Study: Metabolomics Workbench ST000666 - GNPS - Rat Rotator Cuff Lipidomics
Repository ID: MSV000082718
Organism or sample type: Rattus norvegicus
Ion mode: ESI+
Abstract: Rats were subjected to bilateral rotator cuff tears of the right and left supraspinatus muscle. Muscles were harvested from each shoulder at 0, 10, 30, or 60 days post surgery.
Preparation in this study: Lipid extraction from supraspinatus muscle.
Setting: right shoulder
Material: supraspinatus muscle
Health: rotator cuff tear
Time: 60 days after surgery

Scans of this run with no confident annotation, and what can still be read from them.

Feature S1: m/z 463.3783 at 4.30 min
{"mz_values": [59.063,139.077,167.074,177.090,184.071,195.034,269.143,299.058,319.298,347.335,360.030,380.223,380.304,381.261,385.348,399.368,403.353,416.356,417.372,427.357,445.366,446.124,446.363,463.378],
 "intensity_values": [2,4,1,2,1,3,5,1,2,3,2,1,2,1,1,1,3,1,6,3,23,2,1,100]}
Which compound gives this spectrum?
C29H51O4+; most likely C29H50O4 as [M+H]+. No structure assigned. Estimated probability 0.78.
Peak formulas, by exact mass: 177.090 C11H13O2+ | 319.298 C22H39O+ (loss of C7H12O3) | 417.372 C28H49O2+ (loss of CH2O2) | 427.357 C29H47O2+ (loss of 2 H2O) | 445.366 C29H49O3+ (loss of H2O) | 463.378 C29H51O4+ (precursor)
Structure candidates for C29H50O4 [M+H]+, most likely first: Alpha-Tocospiro A, CC(=O)C1(O)C(C)=C(C)C(=O)C12CCC(C)(CCCC(C)CCCC(C)CCCC(C)C)O2 (0.40) | CC(=O)C12OC(C)(CCCC(C)CCCC(C)CCCC(C)C)CCC1(O)C(=O)C(C)=C2C (0.09) | CC1=C2CCC(C)(CCCC(C)CCCC(C)CCCC(C)C)OC23OC3(C)C(C)(O)C1=O (0.06) | not listed (0.45)

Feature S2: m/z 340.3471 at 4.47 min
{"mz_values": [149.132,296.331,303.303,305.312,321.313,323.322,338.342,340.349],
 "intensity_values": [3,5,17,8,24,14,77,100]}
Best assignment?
Tentative composition C22H44NO+. The selected precursor is its M+2 isotope peak. Estimated probability 0.52.

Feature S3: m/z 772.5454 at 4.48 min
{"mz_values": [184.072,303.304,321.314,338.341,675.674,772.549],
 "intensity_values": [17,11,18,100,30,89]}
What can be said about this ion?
Tentatively the lipid PC 34:3;O (C42H78NO9P, [M+H]+). This scan alone may not settle the call. Estimated probability 0.63.
Peak formulas, by exact mass: 184.072 C5H15NO4P+ | 303.304 C22H39+ | 321.314 C22H41O+ | 338.341 C22H44NO+ | 772.549 C42H79NO9P+ (precursor)

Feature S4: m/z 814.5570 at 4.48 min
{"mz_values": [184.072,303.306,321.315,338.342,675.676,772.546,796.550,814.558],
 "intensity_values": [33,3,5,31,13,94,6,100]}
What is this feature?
C44H81NO10P+; most likely C44H80NO10P as [M+H]+. No structure assigned. Class: Glycerophospholipids. Estimated probability 0.83.
Peak formulas, by exact mass: 184.072 C5H15NO4P+ | 321.315 C22H41O+ | 338.342 C22H44NO+ | 772.546 C42H79NO9P+ (loss of C2H2O) | 796.550 C44H79NO9P+ (loss of H2O) | 814.558 C44H81NO10P+ (precursor)

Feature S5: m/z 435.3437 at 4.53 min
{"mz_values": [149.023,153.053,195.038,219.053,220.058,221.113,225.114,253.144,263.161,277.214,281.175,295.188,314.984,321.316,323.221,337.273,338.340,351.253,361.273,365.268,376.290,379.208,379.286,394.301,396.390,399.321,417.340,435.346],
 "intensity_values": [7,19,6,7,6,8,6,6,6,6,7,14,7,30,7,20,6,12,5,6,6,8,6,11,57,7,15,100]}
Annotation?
Tentative composition C27H47O4+. This scan alone may not settle the call.

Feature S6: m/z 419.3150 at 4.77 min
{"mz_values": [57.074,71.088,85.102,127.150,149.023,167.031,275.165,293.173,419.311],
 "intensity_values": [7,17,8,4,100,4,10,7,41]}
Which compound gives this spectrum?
[M+H]+ of C26H42O4; a weak lead is Diisononyl phthalate, CC(C)CCCCCCOC(=O)c1ccccc1C(=O)OCCCCCCC(C)C or something close to it. Class: Benzene and substituted derivatives. This scan alone may not settle the call. Estimated probability 0.52.
Peak formulas, by exact mass: 149.023 C8H5O3+ | 275.165 C17H23O3+ (loss of C9H20O) | 293.173 C17H25O4+ (loss of C9H18) | 419.311 C26H43O4+ (precursor)
Structure candidates for C26H42O4 [M+H]+, most likely first: Diisononyl phthalate, CC(C)CCCCCCOC(=O)c1ccccc1C(=O)OCCCCCCC(C)C (0.52) | Bis(3,5,5-trimethylhexyl) phthalate, CC(CCOC(=O)c1ccccc1C(=O)OCCC(C)CC(C)(C)C)CC(C)(C)C (0.04) | bis(2,4-dimethylheptyl) benzene-1,2-dicarboxylate, CCCC(C)CC(C)COC(=O)c1ccccc1C(=O)OCC(C)CC(C)CCC (0.03) | not listed (0.41)

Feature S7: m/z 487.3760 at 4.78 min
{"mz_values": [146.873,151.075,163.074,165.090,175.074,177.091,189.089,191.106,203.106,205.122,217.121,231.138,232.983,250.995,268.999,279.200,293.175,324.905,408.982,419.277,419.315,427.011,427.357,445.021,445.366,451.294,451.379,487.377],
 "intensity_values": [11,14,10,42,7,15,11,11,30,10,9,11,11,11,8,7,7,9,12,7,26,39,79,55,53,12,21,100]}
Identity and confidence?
Tentative composition C31H51O4+. Estimated probability 0.88.
Peak formulas, by exact mass: 151.075 C9H11O2+ | 165.090 C10H13O2+ | 177.091 C11H13O2+ | 191.106 C12H15O2+ | 203.106 C13H15O2+ | 205.122 C13H17O2+ | 231.138 C15H19O2+ | 293.175 C17H25O4+ (loss of C14H26) | 419.315 C26H43O4+ (loss of C5H8) | 427.357 C29H47O2+ (loss of C2H4O2) | 445.366 C29H49O3+ (loss of C2H2O) | 487.377 C31H51O4+ (precursor)

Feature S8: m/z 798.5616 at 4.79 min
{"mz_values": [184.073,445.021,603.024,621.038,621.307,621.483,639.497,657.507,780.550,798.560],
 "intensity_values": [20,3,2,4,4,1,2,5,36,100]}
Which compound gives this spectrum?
Tentative composition C44H81NO9P+. This scan alone may not settle the call. Estimated probability 0.69.
Peak formulas, by exact mass: 184.073 C5H15NO4P+ | 780.550 C44H79NO8P+ (loss of H2O) | 798.560 C44H81NO9P+ (precursor)

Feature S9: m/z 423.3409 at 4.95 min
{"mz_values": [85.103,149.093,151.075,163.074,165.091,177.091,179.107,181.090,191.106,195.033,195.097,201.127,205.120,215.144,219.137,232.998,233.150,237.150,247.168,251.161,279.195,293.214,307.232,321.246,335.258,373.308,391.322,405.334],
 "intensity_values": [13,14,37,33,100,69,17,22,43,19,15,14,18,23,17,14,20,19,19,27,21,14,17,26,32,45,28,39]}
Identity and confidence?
Candidate ion formulas, none certain: C21H47N2O6+ 0.08.

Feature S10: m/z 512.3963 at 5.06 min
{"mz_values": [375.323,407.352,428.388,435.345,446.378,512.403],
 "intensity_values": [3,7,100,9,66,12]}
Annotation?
Tentative composition C29H54NO6+. This scan alone may not settle the call.

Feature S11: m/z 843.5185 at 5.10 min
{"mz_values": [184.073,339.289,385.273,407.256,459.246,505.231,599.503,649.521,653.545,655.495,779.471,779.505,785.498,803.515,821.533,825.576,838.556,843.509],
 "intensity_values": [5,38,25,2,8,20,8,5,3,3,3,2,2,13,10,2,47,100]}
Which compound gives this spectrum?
Tentative composition C46H77NaO10P+. This scan alone may not settle the call. Estimated probability 0.58.
Peak formulas, by exact mass: 184.073 C9H12O4+• | 339.289 C21H39O3+ | 505.231 C25H39NaO7P+ | 843.509 C46H77NaO10P+ (precursor)

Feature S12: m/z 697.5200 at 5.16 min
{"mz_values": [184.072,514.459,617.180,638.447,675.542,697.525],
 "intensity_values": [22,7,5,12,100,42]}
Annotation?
Composition C37H75N2NaO6P+; not identified further. This scan alone may not settle the call. Some main peaks are unassigned, so the spectrum may be mixed.

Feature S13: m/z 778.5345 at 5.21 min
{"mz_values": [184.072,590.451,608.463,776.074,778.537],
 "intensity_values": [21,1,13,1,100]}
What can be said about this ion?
C44H77NO8P+; most likely C44H76NO8P as [M+H]+. No structure assigned. Estimated probability 0.82.
Peak formulas, by exact mass: 184.072 C5H15NO4P+ | 590.451 C32H65NO6P+ (loss of C12H12O2) | 778.537 C44H77NO8P+ (precursor)

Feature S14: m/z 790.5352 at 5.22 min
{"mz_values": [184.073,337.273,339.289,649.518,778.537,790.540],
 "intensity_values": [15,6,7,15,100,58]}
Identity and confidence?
Tentative composition C45H77NO8P+. Class: Glycerophospholipids. Estimated probability 0.81.
Peak formulas, by exact mass: 184.073 C5H15NO4P+ | 337.273 C21H37O3+ | 339.289 C21H39O3+ | 649.518 C43H69O4+ (loss of C2H8NO4P) | 790.540 C45H77NO8P+ (precursor)

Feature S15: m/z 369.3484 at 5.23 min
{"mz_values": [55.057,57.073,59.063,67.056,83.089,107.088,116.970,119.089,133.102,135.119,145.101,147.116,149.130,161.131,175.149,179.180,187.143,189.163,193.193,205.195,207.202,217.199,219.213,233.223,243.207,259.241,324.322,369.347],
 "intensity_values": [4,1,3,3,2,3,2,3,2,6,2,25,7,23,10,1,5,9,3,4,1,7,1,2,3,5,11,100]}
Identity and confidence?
Small ions: 147.116 C11H15+, 145.101 C11H13+.

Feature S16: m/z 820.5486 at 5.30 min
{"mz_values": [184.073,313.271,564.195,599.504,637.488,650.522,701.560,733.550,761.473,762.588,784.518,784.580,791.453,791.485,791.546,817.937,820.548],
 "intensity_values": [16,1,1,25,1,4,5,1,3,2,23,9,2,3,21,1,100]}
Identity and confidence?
Likely the lipid PC 38:7;O (C46H78NO9P, [M+H]+). Estimated probability 0.76.
Peak formulas, by exact mass: 184.073 C5H15NO4P+ | 599.504 C39H67O4+ | 701.560 C44H78O4P+ (loss of C2HNO5) | 761.473 C43H70O9P+ (loss of C3H9N) | 791.546 C45H78NO8P+• | 820.548 C46H79NO9P+ (precursor)

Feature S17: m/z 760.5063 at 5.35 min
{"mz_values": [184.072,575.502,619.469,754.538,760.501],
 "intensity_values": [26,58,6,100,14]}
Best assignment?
Composition C40H75NO10P+; not identified further.

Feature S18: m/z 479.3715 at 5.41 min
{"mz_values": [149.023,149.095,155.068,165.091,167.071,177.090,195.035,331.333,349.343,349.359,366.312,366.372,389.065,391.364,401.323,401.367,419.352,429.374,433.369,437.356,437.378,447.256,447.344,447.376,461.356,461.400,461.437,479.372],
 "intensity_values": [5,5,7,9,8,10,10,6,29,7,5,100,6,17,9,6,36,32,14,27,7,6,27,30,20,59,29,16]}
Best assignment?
Tentative composition C29H51O5+. This spectrum alone may not be enough to confirm it. Some main peaks are unassigned, so the spectrum may be mixed.

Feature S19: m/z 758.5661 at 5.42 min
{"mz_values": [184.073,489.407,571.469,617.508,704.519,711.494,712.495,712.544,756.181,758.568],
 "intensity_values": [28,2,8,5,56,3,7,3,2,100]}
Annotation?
Tentative composition C42H81NO8P+. Class: Glycerophospholipids. This scan alone may not settle the call. Estimated probability 0.80.
Peak formulas, by exact mass: 184.073 C5H15NO4P+ | 617.508 C39H70O3P+ (loss of C3H11NO5) | 704.519 C38H75NO8P+ (loss of C4H6) | 758.568 C42H81NO8P+ (precursor)
